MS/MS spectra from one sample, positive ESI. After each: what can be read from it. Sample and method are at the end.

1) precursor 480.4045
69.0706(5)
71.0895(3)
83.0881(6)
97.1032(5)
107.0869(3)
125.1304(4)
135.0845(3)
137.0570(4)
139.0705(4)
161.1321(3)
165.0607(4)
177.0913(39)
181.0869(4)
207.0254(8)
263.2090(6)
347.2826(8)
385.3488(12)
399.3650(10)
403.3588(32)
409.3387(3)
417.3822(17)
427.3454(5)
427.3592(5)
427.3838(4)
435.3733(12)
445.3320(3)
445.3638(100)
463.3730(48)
Main product ions: 427.3592 C29H47O2+, 403.3588 C27H47O2+, 399.3650 C28H47O+, 385.3488 C27H45O+, 177.0913 C11H13O2+, 69.0706 C5H9+. Likely formula C29H50O4 ([M+NH4]+, ion C29H54NO4+). Retention time: 10.0 min.

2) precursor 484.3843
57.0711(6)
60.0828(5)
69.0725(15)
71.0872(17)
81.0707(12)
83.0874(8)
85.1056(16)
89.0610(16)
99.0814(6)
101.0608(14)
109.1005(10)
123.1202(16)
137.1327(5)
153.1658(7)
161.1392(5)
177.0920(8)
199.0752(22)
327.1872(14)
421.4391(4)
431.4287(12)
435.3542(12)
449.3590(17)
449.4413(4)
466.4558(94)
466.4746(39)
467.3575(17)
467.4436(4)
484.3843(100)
Mass differences fit NH3 to 467.3575. Ion formula probably C24H54NO8+. The call may need more than this one scan. Retention time: 10.0 min.

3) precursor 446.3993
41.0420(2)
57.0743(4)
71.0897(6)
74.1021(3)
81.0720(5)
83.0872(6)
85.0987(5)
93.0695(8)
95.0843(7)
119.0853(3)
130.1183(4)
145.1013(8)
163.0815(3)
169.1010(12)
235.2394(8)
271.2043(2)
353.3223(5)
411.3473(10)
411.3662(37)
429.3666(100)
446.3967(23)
Main product ions: 353.3223 C26H41+, 169.1010 C13H13+, 145.1013 C11H13+, 93.0695 C7H9+. Ion formula probably C29H52NO2+. Retention time: 10.0 min.

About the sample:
Source given for the study: unidentified soil organisms
Mass spectrometer: TripleTOF 5600
Material: soil
Method: positive mode, TripleTOF 5600
Project: Nitrogen deposition soil samples
